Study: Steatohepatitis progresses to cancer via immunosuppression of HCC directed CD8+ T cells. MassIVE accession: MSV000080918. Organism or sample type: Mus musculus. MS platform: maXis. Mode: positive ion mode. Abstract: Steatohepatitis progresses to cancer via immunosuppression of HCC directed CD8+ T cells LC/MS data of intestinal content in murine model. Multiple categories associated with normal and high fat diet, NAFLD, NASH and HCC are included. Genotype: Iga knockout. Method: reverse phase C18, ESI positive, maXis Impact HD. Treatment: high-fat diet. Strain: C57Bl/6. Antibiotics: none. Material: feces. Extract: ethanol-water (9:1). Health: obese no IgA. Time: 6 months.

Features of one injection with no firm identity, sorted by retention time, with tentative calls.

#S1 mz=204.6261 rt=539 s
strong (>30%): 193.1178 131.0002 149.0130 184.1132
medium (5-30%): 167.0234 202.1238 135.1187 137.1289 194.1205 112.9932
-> No formula scored well. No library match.

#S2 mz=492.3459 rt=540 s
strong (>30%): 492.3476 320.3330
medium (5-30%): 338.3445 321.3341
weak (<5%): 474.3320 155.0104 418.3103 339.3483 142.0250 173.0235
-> Composition C25H51NO6P+; not identified further. A better scan would help confirm this.

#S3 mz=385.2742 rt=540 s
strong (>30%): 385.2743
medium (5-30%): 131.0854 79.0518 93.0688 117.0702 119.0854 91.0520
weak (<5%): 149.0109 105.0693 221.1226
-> Composition C25H37O3+; not identified further.

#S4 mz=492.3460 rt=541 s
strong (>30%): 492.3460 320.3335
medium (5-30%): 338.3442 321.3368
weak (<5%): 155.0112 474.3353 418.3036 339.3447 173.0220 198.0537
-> Composition C25H51NO6P+; not identified further.

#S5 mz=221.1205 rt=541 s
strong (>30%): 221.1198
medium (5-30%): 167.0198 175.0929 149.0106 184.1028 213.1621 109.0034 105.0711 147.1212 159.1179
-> No formula scored well. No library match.

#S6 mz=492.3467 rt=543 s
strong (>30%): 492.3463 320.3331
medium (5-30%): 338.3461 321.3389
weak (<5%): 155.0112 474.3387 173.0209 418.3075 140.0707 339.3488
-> Composition C25H51NO6P+; not identified further.

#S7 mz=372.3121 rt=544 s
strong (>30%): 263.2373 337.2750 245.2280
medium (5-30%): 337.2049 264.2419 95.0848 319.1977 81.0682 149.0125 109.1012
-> C21H42NO4+; most likely C21H38O4 as [M+NH4]+. No structure assigned.
Fragment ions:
  m/z 95.0848 C7H11+
  m/z 109.1012 C8H13+
  m/z 263.2373 C18H31O+
  m/z 337.2750 C21H37O3+ (H2O + NH3 lost)

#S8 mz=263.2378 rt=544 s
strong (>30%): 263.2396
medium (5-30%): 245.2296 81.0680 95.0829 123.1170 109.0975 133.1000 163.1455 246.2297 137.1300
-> Fragments with one fitting formula: 123.1170 C9H15+. No formula scored well. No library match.

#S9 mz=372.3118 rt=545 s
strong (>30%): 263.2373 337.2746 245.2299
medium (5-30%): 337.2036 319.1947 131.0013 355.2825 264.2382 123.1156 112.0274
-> C21H42NO4+; most likely C21H38O4 as [M+NH4]+. No structure assigned.
Fragment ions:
  m/z 263.2373 C18H31O+
  m/z 337.2746 C21H37O3+ (H2O + NH3 lost)
  m/z 355.2825 C21H39O4+ (NH3 lost)

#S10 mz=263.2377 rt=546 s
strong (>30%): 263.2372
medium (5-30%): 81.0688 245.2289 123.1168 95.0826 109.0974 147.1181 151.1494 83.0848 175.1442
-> Composition C18H31O+; not identified further. Possibly formed in the source.

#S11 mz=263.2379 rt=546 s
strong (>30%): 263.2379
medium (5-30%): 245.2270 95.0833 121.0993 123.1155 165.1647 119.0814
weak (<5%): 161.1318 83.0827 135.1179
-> Composition C18H31O+; not identified further. A better scan would help confirm this.

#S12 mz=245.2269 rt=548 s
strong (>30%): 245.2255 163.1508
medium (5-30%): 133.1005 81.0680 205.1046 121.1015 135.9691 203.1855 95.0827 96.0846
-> Ion formula probably C18H29+. A better scan would help confirm this.

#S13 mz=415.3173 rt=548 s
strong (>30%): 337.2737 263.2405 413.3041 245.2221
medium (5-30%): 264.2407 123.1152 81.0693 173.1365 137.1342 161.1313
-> Fragments with one fitting formula: 81.0693 C6H9+. No formula scored well. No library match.

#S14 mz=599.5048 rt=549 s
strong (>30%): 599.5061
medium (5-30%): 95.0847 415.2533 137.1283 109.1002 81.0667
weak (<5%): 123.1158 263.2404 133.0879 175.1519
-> Ion formula probably C39H67O4+.

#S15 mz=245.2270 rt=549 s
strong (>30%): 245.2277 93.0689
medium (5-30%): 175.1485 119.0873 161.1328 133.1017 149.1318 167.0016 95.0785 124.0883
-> Ion formula probably C18H29+. Possibly formed in the source.
